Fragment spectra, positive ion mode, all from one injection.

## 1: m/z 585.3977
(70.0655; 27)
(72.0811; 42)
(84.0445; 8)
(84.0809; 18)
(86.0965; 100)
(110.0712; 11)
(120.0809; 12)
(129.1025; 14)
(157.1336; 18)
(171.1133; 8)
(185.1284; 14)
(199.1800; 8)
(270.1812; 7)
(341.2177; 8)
C28H53N6O7+; most likely C28H52N6O7 as [M+H]+. No structure assigned. A better scan would help confirm this. RT 216 s.
Peaks:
70.0655 C4H8N+
72.0811 C4H10N+
84.0445 C4H6NO+
84.0809 C5H10N+
86.0965 C5H12N+
110.0712 C5H8N3+
120.0809 C8H10N+
157.1336 C8H17N2O+
171.1133 C8H15N2O2+
185.1284 C9H17N2O2+
199.1800 C11H23N2O+
270.1812 C13H24N3O3+
341.2177 C16H29N4O4+

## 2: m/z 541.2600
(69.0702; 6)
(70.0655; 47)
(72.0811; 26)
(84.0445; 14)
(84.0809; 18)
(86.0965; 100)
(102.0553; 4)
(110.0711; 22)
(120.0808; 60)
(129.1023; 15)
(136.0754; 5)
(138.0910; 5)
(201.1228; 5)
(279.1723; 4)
Tentative composition C26H38N4NaO7+. Another ion of the same compound would help confirm this. RT 217 s.
Peaks:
69.0702 C5H9+
70.0655 C4H8N+
72.0811 C4H10N+
84.0445 C4H6NO+
84.0809 C5H10N+
86.0965 C5H12N+
102.0553 C4H8NO2+
110.0711 C5H8N3+
120.0808 C8H10N+
136.0754 C8H10NO+
138.0910 C8H12NO+
201.1228 C9H17N2O3+
279.1723 C18H24NaO+

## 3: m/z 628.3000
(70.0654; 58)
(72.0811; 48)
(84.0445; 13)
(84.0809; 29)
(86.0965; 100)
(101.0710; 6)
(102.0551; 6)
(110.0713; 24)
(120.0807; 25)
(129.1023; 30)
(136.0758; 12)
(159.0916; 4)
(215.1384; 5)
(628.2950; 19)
By mass alone: 136.0758 C8H10NO+, 120.0807 C8H10N+, 110.0713 C5H8N3+, 102.0551 C4H8NO2+, 101.0710 C4H9N2O+, 86.0965 C5H12N+, 84.0809 C5H10N+, 84.0445 C4H6NO+, 72.0811 C4H10N+, 70.0654 C4H8N+. No formula scored well. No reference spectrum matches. RT 217 s.

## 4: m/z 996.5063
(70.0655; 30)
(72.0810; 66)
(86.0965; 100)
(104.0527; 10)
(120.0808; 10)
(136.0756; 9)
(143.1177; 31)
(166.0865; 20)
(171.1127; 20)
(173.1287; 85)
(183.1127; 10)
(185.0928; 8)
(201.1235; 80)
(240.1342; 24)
By mass alone: 173.1287 C8H17N2O2+, 120.0808 C8H10N+, 86.0965 C5H12N+, 72.0810 C4H10N+, 70.0655 C4H8N+. No formula scored well. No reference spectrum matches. RT 217 s.

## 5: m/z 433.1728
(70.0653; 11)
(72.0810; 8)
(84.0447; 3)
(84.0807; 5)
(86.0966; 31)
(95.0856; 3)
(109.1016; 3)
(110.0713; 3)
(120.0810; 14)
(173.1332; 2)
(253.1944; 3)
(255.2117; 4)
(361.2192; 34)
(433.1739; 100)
Tentative composition C23H26N2NaO5+. A better scan would help confirm this. RT 218 s.
Peaks:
70.0653 C4H8N+
72.0810 C4H10N+
84.0447 C4H6NO+
84.0807 C5H10N+
86.0966 C5H12N+
95.0856 C7H11+
109.1016 C8H13+
120.0810 C8H10N+
173.1332 C13H17+
253.1944 C19H25+ loss of C4HN2NaO5
433.1739 C23H26N2NaO5+ (precursor)

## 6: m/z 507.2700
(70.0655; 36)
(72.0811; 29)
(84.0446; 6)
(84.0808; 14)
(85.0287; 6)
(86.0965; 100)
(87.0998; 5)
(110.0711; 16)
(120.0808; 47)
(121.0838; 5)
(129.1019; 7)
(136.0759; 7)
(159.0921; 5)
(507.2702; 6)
By mass alone: 136.0759 C8H10NO+, 120.0808 C8H10N+, 110.0711 C5H8N3+, 86.0965 C5H12N+, 85.0287 C4H5O2+, 84.0808 C5H10N+, 84.0446 C4H6NO+, 72.0811 C4H10N+, 70.0655 C4H8N+. No formula scored well. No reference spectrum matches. RT 219 s.

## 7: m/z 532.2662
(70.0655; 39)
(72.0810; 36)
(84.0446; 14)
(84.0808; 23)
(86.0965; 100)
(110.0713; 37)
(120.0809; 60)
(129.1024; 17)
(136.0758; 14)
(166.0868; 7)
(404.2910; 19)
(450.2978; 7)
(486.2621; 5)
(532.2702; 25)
By mass alone: 136.0758 C8H10NO+, 120.0809 C8H10N+, 110.0713 C5H8N3+, 86.0965 C5H12N+, 84.0808 C5H10N+, 84.0446 C4H6NO+, 72.0810 C4H10N+, 70.0655 C4H8N+. Ranked ion formulas (unconfirmed): C27H38N3O8+ (89% of fragment height); C24H42N3O8S+ (95% of fragment height). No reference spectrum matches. RT 219 s.

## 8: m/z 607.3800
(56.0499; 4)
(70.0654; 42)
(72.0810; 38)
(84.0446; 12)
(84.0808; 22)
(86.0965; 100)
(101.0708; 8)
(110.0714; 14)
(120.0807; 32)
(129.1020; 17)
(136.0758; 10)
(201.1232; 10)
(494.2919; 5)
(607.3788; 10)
Tentative composition C28H52N6NaO7+. Another ion of the same compound would help confirm this. RT 219 s.
Peaks:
56.0499 C3H6N+
70.0654 C4H8N+
72.0810 C4H10N+
84.0446 C4H6NO+
84.0808 C5H10N+
86.0965 C5H12N+
101.0708 C4H9N2O+
110.0714 C5H8N3+
120.0807 C8H10N+
136.0758 C8H10NO+
201.1232 C9H17N2O3+
607.3788 C28H52N6NaO7+ (precursor)

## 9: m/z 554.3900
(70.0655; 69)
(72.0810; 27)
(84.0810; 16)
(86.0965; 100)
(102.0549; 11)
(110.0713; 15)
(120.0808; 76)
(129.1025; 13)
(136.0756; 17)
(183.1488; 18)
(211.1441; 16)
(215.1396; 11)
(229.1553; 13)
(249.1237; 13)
C28H52N5O6+; most likely C28H51N5O6 as [M+H]+. No structure assigned. RT 220 s.
Peaks:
70.0655 C4H8N+
72.0810 C4H10N+
84.0810 C5H10N+
86.0965 C5H12N+
102.0549 C4H8NO2+
110.0713 C5H8N3+
120.0808 C8H10N+
136.0756 C8H10NO+
183.1488 C10H19N2O+
211.1441 C11H19N2O2+
215.1396 C10H19N2O3+
229.1553 C11H21N2O3+
249.1237 C13H17N2O3+

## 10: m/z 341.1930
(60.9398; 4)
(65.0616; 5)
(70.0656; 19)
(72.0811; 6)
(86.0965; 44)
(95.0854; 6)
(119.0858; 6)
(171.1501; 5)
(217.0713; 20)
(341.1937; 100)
By mass alone: 171.1501 C9H19N2O+, 119.0858 C9H11+, 95.0854 C7H11+, 86.0965 C5H12N+, 72.0811 C4H10N+, 70.0656 C4H8N+. No formula scored well. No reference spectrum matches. RT 221 s.

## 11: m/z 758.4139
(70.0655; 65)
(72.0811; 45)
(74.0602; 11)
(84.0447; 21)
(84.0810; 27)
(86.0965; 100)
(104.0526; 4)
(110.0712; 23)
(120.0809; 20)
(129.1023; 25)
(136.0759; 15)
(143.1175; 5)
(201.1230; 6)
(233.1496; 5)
By mass alone: 136.0759 C8H10NO+, 120.0809 C8H10N+, 110.0712 C5H8N3+, 86.0965 C5H12N+, 84.0810 C5H10N+, 84.0447 C4H6NO+, 74.0602 C3H8NO+, 72.0811 C4H10N+, 70.0655 C4H8N+. No formula scored well. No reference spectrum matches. RT 222 s.

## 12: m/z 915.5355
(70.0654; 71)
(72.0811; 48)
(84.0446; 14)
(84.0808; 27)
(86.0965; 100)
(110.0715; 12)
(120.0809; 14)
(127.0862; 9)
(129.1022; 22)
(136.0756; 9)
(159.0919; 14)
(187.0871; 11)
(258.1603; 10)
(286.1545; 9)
By mass alone: 159.0919 C10H11N2+, 120.0809 C8H10N+, 86.0965 C5H12N+, 84.0808 C5H10N+, 84.0446 C4H6NO+, 72.0811 C4H10N+, 70.0654 C4H8N+. No formula scored well. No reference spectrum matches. RT 222 s.

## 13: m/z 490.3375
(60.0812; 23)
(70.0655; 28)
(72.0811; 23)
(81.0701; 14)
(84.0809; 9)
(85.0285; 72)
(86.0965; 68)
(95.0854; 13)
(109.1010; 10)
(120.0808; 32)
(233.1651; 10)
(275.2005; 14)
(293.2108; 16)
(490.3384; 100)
Tentatively the lipid CAR 18:1;O4 (C25H47NO8, [M+H]+). A better scan would help confirm this. RT 222 s.
Peaks:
60.0812 C3H10N+
70.0655 C4H8N+
72.0811 C4H10N+
81.0701 C6H9+
84.0809 C5H10N+
85.0285 C4H5O2+
86.0965 C5H12N+
95.0854 C7H11+
109.1010 C8H13+
120.0808 C8H10N+
490.3384 C25H48NO8+ (precursor)

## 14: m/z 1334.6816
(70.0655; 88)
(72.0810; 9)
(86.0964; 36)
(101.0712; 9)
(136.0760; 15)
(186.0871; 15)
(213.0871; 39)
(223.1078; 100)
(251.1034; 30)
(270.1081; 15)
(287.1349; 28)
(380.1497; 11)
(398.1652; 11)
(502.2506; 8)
By mass alone: 136.0760 C8H10NO+, 101.0712 C4H9N2O+, 86.0964 C5H12N+, 72.0810 C4H10N+, 70.0655 C4H8N+. No formula scored well. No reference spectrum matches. RT 223 s.

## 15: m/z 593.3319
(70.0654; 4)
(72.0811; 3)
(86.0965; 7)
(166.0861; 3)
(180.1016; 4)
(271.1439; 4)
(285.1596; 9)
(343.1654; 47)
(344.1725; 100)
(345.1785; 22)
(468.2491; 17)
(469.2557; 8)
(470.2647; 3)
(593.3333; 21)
C33H45N4O6+; most likely C33H44N4O6 as [M+H]+. No structure assigned. Class: Tetrapyrroles and derivatives. RT 223 s.
Structure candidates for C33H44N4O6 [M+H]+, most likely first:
CCC1=C(C)C(Cc2[nH]c(C=C3N=C(CC4NC(=O)C(C)C4CC)C(C)=C3CCC(=O)O)c(CCC(=O)O)c2C)NC1=O (in silico) (0.16)
none of these (0.84)
Peaks:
70.0654 C4H8N+
86.0965 C5H12N+
285.1596 C17H21N2O2+
343.1654 C19H23N2O4+
344.1725 C19H24N2O4+•
468.2491 C26H34N3O5+ loss of C7H11NO
593.3333 C33H45N4O6+ (precursor)

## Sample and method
Source: Mus musculus
Instrument: Q Exactive
Study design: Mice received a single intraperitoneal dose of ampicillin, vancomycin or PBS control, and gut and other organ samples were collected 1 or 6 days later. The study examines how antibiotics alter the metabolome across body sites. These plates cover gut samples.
Material: caecum
Extract: methanol-water (1:1)
Method: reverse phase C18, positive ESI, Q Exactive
Data set: ABX 3D Mouse Plates 1-16
Keywords: 3DMouse
MassIVE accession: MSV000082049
